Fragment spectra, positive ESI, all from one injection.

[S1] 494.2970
133.0611[2] 133.0887[3] 177.1122[3] 182.0857[2] 396.3286[42] [C27H42NO+ loss of H2O4S] 397.3316[18] 398.3332[4] 414.3390[100] [C27H44NO2+ loss of SO3] 414.4345[3] 414.4756[2] 415.3433[31] 416.3454[10] 417.3398[3] 494.2984[12]
Identity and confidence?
C27H44NO5S+; most likely C27H43NO5S as [M+H]+. No structure assigned. (p = 0.79). Elutes at 334 s.

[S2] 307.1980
86.1028[4] 107.0701[11] [C4H11O3+] 108.0794[13] [C7H10N+] 109.0886[10] 116.0001[4] 119.0786[6] 122.0959[98] [C8H12N+] 123.1011[9] 126.0905[9] [C7H12NO+] 133.0404[4] [C7H5N2O+] 137.0572[4] [C8H9O2+] 138.0901[4] [C8H12NO+] 164.1066[19] [C10H14NO+] 164.1337[5] 165.8714[6] 167.0768[4] 167.0948[4] 180.0975[5] 182.1157[100] [C10H16NO2+] 182.1802[4] 183.1208[11] 184.1207[6] 191.0665[4] 199.1484[4] [C15H19+] 203.0836[5] 205.0115[4] 209.1304[4] 219.8778[4] 234.1452[5] [C14H20NO2+ loss of C3H7NO] 235.1089[4] [C12H15N2O3+ loss of C5H12] 244.1549[4] 247.1777[11] [C15H23N2O+ loss of C2H4O2] 248.1817[6] 263.0886[6] 270.1081[4] 284.1421[4]
Which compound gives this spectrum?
Best ion formula, uncertain: C17H27N2O3+. (p = 0.51). Elutes at 345 s.

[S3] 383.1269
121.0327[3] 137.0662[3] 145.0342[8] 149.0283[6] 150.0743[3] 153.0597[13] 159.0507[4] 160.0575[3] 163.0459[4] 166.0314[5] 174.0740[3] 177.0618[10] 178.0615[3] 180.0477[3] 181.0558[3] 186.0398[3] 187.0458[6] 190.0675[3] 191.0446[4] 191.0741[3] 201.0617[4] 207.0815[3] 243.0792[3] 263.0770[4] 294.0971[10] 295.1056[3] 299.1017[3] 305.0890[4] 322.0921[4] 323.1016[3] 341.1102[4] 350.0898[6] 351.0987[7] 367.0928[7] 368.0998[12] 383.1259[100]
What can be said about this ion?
Mass differences fit CH4O to 351.0987, C8H13NO5 to 180.0477. Formula: undetermined. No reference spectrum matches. Elutes at 361 s.

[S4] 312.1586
93.0706[3] 103.0545[13] [C8H7+] 107.0500[100] [C7H7O+] 108.0528[8] 121.0655[96] [C8H9O+] 122.0683[16] 145.0648[3] 147.0807[29] [C10H11O+] 148.0767[18] 149.0602[21] [C9H9O2+] 150.0620[3] 164.1065[62] [C10H14NO+] 165.1112[6] 186.0918[3] 190.0853[6] [C11H12NO2+] 294.1448[2] 312.1594[9] [C19H22NO3+ (precursor)]
Best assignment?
Best ion formula, uncertain: C19H22NO3+. Another ion of the same compound would help confirm this. (p = 0.81). Elutes at 379 s.

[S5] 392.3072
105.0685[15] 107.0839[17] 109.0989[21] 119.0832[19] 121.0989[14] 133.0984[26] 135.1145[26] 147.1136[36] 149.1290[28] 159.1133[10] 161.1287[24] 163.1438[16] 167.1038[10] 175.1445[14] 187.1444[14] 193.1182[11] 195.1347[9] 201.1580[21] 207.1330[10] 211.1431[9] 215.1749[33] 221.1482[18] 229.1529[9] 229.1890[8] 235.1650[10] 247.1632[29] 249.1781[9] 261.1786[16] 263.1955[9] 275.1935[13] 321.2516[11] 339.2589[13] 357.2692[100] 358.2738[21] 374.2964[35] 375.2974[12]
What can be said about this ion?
Mass differences fit H2O to 374.2964, H2O + NH3 to 357.2692. Ranked ion formulas (unconfirmed): C19H42N3O5+ 0.67. The first would be C19H41N3O5 as [M+H]+. Under C19H42N3O5+: fragment formulas: 374.2964 C19H40N3O4+, 357.2692 C19H37N2O4+, 339.2589 C19H35N2O3+, 321.2516 C19H33N2O2+, 275.1935 C13H27N2O4+, 263.1955 C12H27N2O4+, 261.1786 C12H25N2O4+, 249.1781 C11H25N2O4+, 247.1632 C11H23N2O4+, 235.1650 C10H23N2O4+, 229.1890 C12H25N2O2+, 221.1482 C9H21N2O4+, 215.1749 C11H23N2O2+, 211.1431 C11H19N2O2+, 207.1330 C8H19N2O4+, 201.1580 C10H21N2O2+, 195.1347 C7H19N2O4+, 193.1182 C7H17N2O4+, 187.1444 C9H19N2O2+, 175.1445 C8H19N2O2+, 163.1438 C7H19N2O2+, 161.1287 C7H17N2O2+, 159.1133 C7H15N2O2+, 149.1290 C6H17N2O2+, 147.1136 C6H15N2O2+, 135.1145 C10H15+, 121.0989 C9H13+, 119.0832 C9H11+, 109.0989 C8H13+, 107.0839 C8H11+, 105.0685 C8H9+. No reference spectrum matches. Elutes at 390 s.

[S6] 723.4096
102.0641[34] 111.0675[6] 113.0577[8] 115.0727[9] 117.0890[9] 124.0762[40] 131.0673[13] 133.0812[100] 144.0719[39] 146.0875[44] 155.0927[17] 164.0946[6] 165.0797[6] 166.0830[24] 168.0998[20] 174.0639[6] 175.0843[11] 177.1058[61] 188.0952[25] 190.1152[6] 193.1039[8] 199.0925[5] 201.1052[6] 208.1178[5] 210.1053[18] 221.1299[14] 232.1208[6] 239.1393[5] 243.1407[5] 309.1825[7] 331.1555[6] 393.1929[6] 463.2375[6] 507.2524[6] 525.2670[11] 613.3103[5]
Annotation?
Low-mass fragments fit 102.0641 C3H8N3O+. Ranked ion formulas (unconfirmed): C35H59N6O8S+ 0.15. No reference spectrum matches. Elutes at 395 s.

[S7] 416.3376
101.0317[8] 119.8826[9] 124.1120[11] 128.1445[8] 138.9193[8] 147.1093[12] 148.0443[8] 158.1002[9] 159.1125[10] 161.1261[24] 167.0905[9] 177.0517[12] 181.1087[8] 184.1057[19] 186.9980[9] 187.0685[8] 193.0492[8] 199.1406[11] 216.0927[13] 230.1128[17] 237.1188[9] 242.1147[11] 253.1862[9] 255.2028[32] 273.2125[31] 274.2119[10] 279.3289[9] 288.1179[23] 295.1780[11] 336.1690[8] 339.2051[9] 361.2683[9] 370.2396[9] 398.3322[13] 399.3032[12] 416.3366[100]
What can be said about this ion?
Low-mass fragments fit 128.1445 C8H18N+, 124.1120 C8H14N+. Formula: undetermined. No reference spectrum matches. Elutes at 408 s.

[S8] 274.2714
67.0844[2] 80.1024[1] 102.0905[7] [C5H12NO+] 106.0874[9] [C4H12NO2+] 108.0881[1] 132.9005[1] 133.1022[1] 145.1025[1] 146.8942[1] 149.1360[1] 152.0901[1] 164.0307[2] 171.1105[1] 180.9795[1] 181.0491[1] 188.9663[2] 193.8876[1] 195.0407[1] 197.1366[1] 207.0601[1] 212.2329[2] 220.9844[1] 223.0013[1] 230.2452[4] [C14H32NO+ loss of C2H4O] 233.0742[2] 239.2660[1] 240.8552[1] 245.2058[1] 246.9988[1] 251.8900[1] 256.0492[1] 256.2605[25] [C16H34NO+ loss of H2O] 257.1011[1] 257.2656[6] 257.3028[1] 274.2713[100] [C16H36NO2+ (precursor)]
Which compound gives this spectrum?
C16H36NO2+; most likely C16H35NO2 as [M+H]+. No structure assigned. (p = 0.77). Elutes at 422 s.
Ranked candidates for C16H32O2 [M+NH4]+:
- Palmitic acid, CCCCCCCCCCCCCCCC(=O)O: 0.16
- something else: 0.84

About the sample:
Source: Homo sapiens
MS platform: maXis
Study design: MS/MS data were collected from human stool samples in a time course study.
Method: maXis instrument, MS/MS
Material: stool
Dataset: Human Stool Study from Human Stool
Tags: Human, Time Course, Stool
